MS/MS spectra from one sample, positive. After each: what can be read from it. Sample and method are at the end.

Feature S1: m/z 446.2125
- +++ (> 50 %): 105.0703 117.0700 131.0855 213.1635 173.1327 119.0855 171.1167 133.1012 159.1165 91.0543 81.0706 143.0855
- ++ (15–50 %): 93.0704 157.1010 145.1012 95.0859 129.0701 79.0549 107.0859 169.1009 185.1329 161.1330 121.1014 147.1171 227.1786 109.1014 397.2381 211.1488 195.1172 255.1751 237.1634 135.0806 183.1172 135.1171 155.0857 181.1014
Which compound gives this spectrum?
Low-mass fragments fit 173.1327 C13H17+, 131.0855 C10H11+, 119.0855 C9H11+, 117.0700 C9H9+, 105.0703 C8H9+. No formula scored well. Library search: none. Elutes at 10.9 min.

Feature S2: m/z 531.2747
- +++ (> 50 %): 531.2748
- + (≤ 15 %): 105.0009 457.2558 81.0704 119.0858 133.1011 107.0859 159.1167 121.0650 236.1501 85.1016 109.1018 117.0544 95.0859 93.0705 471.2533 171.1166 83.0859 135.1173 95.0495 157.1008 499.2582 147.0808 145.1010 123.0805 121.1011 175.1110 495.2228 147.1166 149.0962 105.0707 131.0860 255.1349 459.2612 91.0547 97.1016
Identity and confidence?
Tentative composition C28H44NaO6S+. Another ion of the same compound would help confirm this. Confidence 0.84. Elutes at 10.9 min.

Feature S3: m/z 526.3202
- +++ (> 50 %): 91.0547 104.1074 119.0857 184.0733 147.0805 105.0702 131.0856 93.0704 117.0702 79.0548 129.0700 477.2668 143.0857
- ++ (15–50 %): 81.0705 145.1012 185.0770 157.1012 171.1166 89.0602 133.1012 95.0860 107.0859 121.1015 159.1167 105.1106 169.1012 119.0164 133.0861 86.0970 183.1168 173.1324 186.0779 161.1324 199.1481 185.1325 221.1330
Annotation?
Low-mass fragments fit 147.0805 C10H11O+, 119.0857 C9H11+, 105.0702 C8H9+, 104.1074 C5H14NO+, 91.0547 C7H7+. Commonly read as 104.1074 (choline), 91.0547 (benzyl or tropylium), though other structures fit. Formula candidates: C28H48NO6S+ 0.27. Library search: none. Elutes at 10.9 min.

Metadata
Source given for the study: environmental samples
Instrument: Q Exactive
Material: seawater dissolved organic matter
Setting: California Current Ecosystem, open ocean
Extract: solid-phase extraction, PPL cartridge
Dataset: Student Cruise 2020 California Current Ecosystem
Keywords: DOM, Ocean, CCE
